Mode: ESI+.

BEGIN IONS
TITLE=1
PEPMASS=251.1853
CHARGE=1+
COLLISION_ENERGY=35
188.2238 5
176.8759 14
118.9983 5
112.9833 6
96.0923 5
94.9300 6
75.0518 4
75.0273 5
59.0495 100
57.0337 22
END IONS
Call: C12H27O5+; most likely C12H26O5 as [M+H]+. No structure assigned. Class: Organooxygen compounds. This scan alone may not settle the call. Confidence 0.93. Retention 668 s.
Peak assignments: 57.0337 C3H5O+; 59.0495 C3H7O+
Ranked candidates for C12H26O5 [M+H]+: Tetrapropylene glycol, CC(O)COC(C)COC(C)COC(C)CO 0.48; CC(O)COCC(C)OC(C)COCC(C)O 0.06; 1-[2-[2-(2-hydroxypropoxy)propoxy]propoxy]propan-2-ol, CC(O)COCC(C)OCC(C)OCC(C)O 0.05; 3-[3-[3-(3-hydroxypropoxy)propoxy]propoxy]propan-1-ol, OCCCOCCCOCCCOCCCO 0.03; other 0.38

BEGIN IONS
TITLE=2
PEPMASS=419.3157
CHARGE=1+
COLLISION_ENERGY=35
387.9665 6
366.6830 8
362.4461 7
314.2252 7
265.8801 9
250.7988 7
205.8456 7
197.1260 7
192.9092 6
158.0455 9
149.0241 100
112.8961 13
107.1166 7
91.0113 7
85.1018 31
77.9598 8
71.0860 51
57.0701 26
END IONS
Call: C26H43O4+; most likely C26H42O4 as [M+H]+. No structure assigned. Class: Benzene and substituted derivatives. This scan alone may not settle the call. Confidence 0.75. Retention 668 s.
Peak assignments: 57.0701 C4H9+; 71.0860 C5H11+; 85.1018 C6H13+; 149.0241 C8H5O3+
Ranked candidates for C26H42O4 [M+H]+: Diisononyl phthalate, CC(C)CCCCCCOC(=O)c1ccccc1C(=O)OCCCCCCC(C)C 0.18; Maxacalcitol, C=C1C(=CC=C2CCCC3(C)C2CCC3C(C)OCCC(C)(C)O)CC(O)CC1O 0.05; Octyl decyl phthalate, CCCCCCCCCCOC(=O)c1ccccc1C(=O)OCCCCCCCC 0.04; other 0.73

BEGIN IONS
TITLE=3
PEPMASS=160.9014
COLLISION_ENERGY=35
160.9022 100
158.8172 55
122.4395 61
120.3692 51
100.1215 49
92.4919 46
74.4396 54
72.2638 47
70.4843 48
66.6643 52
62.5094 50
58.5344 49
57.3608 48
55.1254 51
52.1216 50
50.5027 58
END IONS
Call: Reads as inorganic or metal-containing ion. This scan alone may not settle the call. Confidence 0.78. Retention 668 s.

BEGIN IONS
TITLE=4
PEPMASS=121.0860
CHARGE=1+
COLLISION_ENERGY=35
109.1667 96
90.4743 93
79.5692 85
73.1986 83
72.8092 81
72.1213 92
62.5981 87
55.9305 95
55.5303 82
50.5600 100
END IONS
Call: Best ion formula, uncertain: C5H13O3+. This scan alone may not settle the call. Much of the strong signal is not assigned to this ion. Retention 668 s.

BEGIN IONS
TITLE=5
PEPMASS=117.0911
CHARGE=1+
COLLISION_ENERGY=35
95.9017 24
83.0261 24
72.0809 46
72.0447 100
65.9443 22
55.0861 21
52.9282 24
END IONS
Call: C6H13O2+; most likely C6H12O2 as [M+H]+. No structure assigned. Much of the strong signal is not assigned to this ion. Retention 668 s.

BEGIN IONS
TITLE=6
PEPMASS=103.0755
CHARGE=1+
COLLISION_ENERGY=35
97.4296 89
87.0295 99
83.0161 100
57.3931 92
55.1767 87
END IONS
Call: The ion is C5H11O2+. This scan alone may not settle the call. Much of the strong signal is not assigned to this ion. Retention 668 s.

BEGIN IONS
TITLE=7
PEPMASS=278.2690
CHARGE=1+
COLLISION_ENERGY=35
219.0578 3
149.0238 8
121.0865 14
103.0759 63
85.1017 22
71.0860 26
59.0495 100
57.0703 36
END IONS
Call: Tentatively 1-[2-(2-methoxyethoxy)ethoxy]decane, CCCCCCCCCCOCCOCCOC or a related isomer (C15H32O3, [M+NH4]+). Class: Organooxygen compounds. Confidence 0.52. Retention 671 s.
Peak assignments: 57.0703 C4H9+; 59.0495 C3H7O+; 71.0860 C5H11+; 85.1017 C6H13+; 103.0759 C5H11O2+; 121.0865 C5H13O3+
Ranked candidates for C15H32O3 [M+NH4]+: 1-[2-(2-methoxyethoxy)ethoxy]decane, CCCCCCCCCCOCCOCCOC 0.52; 2-(1-decoxypropan-2-yloxy)ethanol, CCCCCCCCCCOCC(C)OCCO 0.04; other 0.44

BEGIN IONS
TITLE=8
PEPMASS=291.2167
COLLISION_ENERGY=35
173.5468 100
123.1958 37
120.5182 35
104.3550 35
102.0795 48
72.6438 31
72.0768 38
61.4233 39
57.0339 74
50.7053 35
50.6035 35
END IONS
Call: Best ion formula, uncertain: C15H31O5+. Much of the strong signal is not assigned to this ion. Retention 672 s.

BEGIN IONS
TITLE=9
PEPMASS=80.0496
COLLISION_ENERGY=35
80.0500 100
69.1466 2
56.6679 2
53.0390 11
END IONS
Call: The ion is C5H6N+. This scan alone may not settle the call. Confidence 0.98. Retention 673 s.
Peak assignments: 53.0390 C4H5+ loss of HCN; 80.0500 precursor

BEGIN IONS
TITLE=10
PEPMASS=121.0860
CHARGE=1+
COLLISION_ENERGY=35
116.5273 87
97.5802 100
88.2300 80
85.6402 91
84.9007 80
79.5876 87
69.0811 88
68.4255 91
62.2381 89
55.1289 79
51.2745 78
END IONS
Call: The ion is C5H13O3+. This ion alone may not settle the call. Much of the strong signal is not assigned to this ion. Retention 673 s.

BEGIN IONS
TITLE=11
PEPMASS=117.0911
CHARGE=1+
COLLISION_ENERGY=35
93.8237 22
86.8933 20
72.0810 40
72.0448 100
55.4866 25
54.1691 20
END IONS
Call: C6H13O2+; most likely C6H12O2 as [M+H]+. No structure assigned. Much of the strong signal is not assigned to this ion. Retention 673 s.

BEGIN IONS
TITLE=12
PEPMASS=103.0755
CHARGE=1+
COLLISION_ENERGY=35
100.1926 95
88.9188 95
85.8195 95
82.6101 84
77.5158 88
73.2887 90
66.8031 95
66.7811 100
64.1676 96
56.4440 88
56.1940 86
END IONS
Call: The ion is C5H11O2+. This scan alone may not settle the call. Much of the strong signal is not assigned to this ion. Retention 674 s.

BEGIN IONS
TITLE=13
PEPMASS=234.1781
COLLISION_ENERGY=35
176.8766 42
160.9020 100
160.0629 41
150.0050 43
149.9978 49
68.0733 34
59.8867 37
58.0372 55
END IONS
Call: The ion is C12H25O4+. The selected precursor is its M+1 isotope peak. The spectrum may be mixed. Retention 674 s.

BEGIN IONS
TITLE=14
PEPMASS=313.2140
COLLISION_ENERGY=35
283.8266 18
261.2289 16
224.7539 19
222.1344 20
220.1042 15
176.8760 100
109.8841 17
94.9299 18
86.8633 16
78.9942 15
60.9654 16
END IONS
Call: The ion is C16H34KO3+. This ion alone may not settle the call. Much of the strong signal is not assigned to this ion. Retention 674 s.

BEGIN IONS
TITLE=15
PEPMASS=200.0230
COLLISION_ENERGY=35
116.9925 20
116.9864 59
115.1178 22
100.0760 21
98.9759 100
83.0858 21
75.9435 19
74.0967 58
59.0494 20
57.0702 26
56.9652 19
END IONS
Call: Reads as inorganic or metal-containing ion. This scan alone may not settle the call. Confidence 0.78. Retention 675 s.

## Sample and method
Organism: Vibrio cholerae
Instrument: Thermo Fusion Orbitrap
Study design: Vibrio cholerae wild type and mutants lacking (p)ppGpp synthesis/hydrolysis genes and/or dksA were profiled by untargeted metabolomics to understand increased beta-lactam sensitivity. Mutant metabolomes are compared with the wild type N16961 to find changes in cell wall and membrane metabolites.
Strain: N16961 background
Material: bacterial cells
Method: hilic pos
Run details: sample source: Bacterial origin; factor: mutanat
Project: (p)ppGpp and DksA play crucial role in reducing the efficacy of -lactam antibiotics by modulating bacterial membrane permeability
